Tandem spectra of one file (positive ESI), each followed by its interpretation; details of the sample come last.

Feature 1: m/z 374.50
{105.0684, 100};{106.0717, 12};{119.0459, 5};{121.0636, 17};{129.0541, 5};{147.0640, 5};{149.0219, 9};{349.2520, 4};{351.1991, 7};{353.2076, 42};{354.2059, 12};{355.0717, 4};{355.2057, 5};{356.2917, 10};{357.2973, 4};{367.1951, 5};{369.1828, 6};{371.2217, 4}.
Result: Reads as siloxane background ion. This scan alone may not settle the call. Observed at 14.6 min.

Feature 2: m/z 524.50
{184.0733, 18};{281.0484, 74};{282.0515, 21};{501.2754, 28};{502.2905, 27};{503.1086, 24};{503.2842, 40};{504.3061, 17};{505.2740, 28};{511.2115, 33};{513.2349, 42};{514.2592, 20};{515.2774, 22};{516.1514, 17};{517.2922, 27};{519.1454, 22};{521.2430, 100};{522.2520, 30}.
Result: Reads as siloxane background ion. This scan alone may not settle the call. Observed at 14.6 min.

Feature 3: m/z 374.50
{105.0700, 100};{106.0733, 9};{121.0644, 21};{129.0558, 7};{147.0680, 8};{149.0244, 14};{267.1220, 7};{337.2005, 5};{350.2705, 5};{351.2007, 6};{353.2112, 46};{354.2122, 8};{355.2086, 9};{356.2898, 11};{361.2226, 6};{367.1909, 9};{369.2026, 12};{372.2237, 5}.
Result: Reads as siloxane background ion. This scan alone may not settle the call. Observed at 14.7 min.

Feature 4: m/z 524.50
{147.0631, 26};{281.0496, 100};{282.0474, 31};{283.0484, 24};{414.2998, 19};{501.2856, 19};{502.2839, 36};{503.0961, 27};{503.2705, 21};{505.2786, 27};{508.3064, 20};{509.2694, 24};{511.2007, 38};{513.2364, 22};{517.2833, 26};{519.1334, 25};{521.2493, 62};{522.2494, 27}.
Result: Reads as siloxane background ion. This scan alone may not settle the call. Observed at 14.7 min.

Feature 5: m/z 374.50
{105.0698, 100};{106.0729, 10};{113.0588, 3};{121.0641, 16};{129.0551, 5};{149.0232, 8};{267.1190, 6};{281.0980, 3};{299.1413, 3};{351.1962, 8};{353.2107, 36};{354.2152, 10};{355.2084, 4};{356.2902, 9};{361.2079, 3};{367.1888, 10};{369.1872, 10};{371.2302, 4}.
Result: Reads as siloxane background ion. This scan alone may not settle the call. Observed at 14.7 min.

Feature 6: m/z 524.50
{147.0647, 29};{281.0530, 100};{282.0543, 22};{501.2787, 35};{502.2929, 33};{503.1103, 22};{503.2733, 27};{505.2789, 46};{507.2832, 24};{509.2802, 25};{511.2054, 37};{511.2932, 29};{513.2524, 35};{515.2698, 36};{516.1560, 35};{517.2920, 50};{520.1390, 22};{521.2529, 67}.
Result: Reads as siloxane background ion. This scan alone may not settle the call. Observed at 14.7 min.

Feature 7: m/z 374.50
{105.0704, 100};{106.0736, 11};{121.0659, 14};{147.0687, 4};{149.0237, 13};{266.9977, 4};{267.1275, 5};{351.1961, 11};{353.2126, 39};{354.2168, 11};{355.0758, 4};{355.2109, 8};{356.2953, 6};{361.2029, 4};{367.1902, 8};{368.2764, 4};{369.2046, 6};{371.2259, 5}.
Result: Reads as siloxane background ion. This scan alone may not settle the call. Observed at 14.7 min.

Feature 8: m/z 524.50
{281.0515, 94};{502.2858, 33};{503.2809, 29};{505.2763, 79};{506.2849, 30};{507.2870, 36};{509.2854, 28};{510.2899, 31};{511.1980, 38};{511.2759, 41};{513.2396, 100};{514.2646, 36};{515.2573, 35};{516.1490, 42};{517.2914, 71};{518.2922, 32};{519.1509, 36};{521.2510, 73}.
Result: Reads as siloxane background ion. This scan alone may not settle the call. Observed at 14.7 min.

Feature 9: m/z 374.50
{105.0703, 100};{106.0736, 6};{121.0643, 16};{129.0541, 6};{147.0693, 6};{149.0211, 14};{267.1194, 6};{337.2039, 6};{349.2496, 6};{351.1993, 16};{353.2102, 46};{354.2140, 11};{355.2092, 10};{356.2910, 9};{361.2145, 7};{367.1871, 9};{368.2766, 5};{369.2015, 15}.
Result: Reads as siloxane background ion. This scan alone may not settle the call. Observed at 14.7 min.

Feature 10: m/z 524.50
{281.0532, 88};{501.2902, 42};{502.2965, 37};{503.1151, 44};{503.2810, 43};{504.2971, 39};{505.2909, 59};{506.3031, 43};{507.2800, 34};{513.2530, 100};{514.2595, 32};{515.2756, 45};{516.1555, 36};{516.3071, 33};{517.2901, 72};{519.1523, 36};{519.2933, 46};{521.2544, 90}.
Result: Reads as siloxane background ion. This scan alone may not settle the call. Observed at 14.7 min.

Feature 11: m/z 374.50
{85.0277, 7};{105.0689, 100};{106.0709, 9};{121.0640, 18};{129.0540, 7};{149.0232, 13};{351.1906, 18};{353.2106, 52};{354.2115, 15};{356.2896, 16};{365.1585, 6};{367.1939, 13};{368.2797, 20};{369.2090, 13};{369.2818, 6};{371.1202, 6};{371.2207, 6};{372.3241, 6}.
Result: Reads as siloxane background ion. This scan alone may not settle the call. Observed at 14.7 min.

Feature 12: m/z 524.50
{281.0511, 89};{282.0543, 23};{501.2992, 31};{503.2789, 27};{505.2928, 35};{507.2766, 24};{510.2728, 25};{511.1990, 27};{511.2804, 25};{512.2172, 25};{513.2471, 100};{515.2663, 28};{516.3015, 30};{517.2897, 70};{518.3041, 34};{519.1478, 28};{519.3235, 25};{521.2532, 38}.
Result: Reads as siloxane background ion. This scan alone may not settle the call. Observed at 14.7 min.

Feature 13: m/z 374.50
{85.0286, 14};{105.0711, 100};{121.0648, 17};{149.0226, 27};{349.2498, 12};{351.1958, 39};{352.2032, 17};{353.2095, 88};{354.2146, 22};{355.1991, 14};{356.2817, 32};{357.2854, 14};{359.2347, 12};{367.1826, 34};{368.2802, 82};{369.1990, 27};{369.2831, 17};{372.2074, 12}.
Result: Reads as siloxane background ion. This scan alone may not settle the call. Observed at 14.7 min.

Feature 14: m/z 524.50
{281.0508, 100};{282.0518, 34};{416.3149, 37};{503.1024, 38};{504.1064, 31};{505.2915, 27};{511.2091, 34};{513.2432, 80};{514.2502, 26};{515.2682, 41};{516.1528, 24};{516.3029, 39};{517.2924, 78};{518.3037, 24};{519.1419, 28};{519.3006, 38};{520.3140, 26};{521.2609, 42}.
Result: Reads as siloxane background ion. This scan alone may not settle the call. Observed at 14.7 min.

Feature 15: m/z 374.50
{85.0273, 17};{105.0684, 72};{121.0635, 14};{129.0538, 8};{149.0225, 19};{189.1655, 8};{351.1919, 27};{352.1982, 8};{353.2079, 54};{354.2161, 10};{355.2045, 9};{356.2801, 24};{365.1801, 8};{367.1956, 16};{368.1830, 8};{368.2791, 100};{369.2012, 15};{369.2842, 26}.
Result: Reads as siloxane background ion. This scan alone may not settle the call. Observed at 14.7 min.

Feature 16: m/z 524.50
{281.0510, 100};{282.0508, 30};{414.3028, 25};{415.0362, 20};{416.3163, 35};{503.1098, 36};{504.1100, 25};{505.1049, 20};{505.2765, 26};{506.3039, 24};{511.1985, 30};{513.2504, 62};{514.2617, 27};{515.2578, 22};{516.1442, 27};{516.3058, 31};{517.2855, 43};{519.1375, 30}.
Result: Reads as siloxane background ion. This scan alone may not settle the call. Observed at 14.7 min.

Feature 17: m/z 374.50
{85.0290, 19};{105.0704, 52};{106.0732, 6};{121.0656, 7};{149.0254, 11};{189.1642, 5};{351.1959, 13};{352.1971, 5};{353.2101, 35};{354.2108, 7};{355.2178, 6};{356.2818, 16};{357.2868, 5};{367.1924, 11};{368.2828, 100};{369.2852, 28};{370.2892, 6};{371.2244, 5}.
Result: Reads as siloxane background ion. This scan alone may not settle the call. Observed at 14.7 min.

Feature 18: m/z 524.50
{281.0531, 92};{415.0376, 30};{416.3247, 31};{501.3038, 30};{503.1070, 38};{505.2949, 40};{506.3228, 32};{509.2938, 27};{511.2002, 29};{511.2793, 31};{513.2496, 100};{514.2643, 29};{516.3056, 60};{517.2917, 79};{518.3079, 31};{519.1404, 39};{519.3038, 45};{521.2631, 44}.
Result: Reads as siloxane background ion. This scan alone may not settle the call. Observed at 14.7 min.

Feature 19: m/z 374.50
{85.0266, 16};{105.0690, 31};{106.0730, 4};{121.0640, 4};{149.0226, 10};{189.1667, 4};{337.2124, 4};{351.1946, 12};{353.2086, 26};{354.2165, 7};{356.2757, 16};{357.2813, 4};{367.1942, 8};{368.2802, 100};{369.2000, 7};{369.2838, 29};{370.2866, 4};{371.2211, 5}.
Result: Reads as siloxane background ion. This scan alone may not settle the call. Observed at 14.7 min.

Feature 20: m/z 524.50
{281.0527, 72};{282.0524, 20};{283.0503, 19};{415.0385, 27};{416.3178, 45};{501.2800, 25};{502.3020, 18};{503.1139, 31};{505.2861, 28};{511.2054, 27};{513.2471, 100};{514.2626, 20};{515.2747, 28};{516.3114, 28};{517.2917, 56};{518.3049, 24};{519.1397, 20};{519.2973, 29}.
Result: Reads as siloxane background ion. This scan alone may not settle the call. Observed at 14.7 min.

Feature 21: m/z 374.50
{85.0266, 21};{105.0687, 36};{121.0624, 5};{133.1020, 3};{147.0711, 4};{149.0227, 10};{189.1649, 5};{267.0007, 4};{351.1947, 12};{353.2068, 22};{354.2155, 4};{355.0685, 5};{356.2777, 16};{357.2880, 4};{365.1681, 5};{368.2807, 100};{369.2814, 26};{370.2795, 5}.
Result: Reads as siloxane background ion. This scan alone may not settle the call. Observed at 14.8 min.

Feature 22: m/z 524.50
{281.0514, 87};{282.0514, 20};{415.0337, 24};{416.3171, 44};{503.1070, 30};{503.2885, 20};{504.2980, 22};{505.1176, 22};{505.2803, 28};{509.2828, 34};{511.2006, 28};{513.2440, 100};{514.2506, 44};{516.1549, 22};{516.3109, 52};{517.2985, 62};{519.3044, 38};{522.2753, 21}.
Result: Reads as siloxane background ion. This scan alone may not settle the call. Observed at 14.8 min.

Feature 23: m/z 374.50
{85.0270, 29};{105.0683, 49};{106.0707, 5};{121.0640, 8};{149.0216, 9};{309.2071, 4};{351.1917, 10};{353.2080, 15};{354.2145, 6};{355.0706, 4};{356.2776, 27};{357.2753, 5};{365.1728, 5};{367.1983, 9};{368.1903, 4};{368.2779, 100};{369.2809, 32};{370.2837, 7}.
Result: Reads as siloxane background ion. This scan alone may not settle the call. Observed at 14.8 min.

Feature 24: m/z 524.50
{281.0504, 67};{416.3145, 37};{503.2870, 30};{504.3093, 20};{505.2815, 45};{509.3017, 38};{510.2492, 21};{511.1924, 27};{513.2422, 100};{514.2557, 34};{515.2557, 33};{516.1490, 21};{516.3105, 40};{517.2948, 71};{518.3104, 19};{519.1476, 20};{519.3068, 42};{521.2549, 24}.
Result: Reads as siloxane background ion. This scan alone may not settle the call. Observed at 14.8 min.

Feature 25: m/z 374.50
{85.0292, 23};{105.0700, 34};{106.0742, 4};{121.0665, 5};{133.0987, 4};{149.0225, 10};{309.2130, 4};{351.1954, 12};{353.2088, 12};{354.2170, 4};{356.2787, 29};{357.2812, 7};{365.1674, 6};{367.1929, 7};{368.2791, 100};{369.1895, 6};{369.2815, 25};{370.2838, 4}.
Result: Reads as siloxane background ion. This scan alone may not settle the call. Observed at 14.8 min.

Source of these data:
Sample origin: Homo sapiens
Instrument: TripleTOF 5600+
Material: serum
Clinical group: NASH with hepatocellular carcinoma
Method: SWATH positive mode
Study: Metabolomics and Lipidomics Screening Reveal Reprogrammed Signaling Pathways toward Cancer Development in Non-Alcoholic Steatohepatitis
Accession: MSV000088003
